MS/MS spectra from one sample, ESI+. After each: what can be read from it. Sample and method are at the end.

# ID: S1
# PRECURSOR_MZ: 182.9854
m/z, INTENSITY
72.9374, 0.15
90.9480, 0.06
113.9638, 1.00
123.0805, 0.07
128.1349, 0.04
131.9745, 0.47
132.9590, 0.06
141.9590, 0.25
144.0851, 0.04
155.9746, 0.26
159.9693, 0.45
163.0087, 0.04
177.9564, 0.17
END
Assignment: Likely inorganic or metal-containing ion. Confidence 0.80. Elutes at 894 s. Collision energy 30.

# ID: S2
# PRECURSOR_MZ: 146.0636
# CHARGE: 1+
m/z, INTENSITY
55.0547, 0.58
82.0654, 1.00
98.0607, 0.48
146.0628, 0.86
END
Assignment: Mass differences fit CH4S to 98.0607. Peaks explained: 98.0607 C5H8NO+, 82.0654 C5H8N+, 55.0547 C4H7+. Likely formula C6H11NOS ([M+H]+, ion C6H12NOS+). Confidence 0.83. Elutes at 895 s. Collision energy 30.
Ranked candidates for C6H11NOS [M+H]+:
CC(CCC#N)S(C)=O (in silico) 10%
5-methylsulfinylpentyl nitrile, C[S+]([O-])CCCCC#N 4%
none of these 86%

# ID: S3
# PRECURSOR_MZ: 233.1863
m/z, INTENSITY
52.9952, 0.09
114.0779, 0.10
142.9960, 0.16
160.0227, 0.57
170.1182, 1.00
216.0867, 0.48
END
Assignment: Ion formula probably C11H25N2O3+. Some main peaks are unassigned, so the spectrum may be mixed. Elutes at 896 s. Collision energy 30.

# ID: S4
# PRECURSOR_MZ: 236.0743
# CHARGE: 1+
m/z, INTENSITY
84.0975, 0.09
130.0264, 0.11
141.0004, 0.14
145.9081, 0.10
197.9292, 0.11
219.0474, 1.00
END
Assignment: Mass differences fit NH3 to 219.0474. Ion formula probably C12H14NO2S+. Confidence 0.85. Elutes at 896 s. Collision energy 30.

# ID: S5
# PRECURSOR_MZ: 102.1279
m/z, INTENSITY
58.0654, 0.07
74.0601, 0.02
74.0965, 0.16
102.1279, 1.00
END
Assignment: Mass differences fit C2H4 to 74.0965. Likely formula C6H15N ([M+H]+, ion C6H16N+). Class: Organonitrogen compounds. Confidence 0.83. Elutes at 897 s. Collision energy 30.
Ranked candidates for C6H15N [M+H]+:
Triethylamine, CCN(CC)CC 41%
hexylamine, CCCCCCN 20%
none of these 39%

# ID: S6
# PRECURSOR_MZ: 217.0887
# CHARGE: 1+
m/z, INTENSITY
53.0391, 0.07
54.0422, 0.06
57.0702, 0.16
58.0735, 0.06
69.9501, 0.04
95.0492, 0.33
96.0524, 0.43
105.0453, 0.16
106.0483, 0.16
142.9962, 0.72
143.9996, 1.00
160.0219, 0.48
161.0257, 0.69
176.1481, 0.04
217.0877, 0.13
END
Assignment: Reads as magnesium adduct ion (MgC4H16N3O4Na+). Confidence 0.55. Elutes at 897 s. Collision energy 30.

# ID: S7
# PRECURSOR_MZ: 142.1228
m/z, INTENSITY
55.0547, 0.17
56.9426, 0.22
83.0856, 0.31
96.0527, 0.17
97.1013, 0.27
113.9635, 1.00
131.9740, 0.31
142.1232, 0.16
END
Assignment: Mass differences fit CH3NO to 97.1013. Ion formula C8H16NO+; adduct and structure open. This scan alone may not settle the call. Some main peaks are unassigned, so the spectrum may be mixed. Elutes at 897 s. Collision energy 30.

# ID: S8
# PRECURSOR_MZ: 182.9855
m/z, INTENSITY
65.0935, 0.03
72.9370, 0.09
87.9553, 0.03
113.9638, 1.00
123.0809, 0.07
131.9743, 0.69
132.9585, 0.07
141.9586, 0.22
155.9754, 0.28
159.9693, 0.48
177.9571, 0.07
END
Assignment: Likely inorganic or metal-containing ion. Confidence 0.80. Elutes at 898 s. Collision energy 30.

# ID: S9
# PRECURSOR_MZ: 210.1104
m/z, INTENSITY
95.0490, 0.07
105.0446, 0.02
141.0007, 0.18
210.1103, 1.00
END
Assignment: Ion formula C9H17NNaO3+; adduct and structure open. This ion alone may not settle the call. Elutes at 899 s. Collision energy 30.

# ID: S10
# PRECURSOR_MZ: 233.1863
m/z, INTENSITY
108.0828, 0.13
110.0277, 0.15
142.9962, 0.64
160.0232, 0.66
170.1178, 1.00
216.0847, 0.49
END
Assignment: Ion formula probably C11H25N2O3+. Some main peaks are unassigned, so the spectrum may be mixed. The spectrum may be mixed. Elutes at 899 s. Collision energy 30.

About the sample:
Species: Arabidopsis thaliana
Acquired on: Thermo Q Exactive HF hybrid Orbitrap
Material: plant tissue
Method: HILIC amide, positive mode
Title: Arabidopsis Nit1 knockout metabolomics
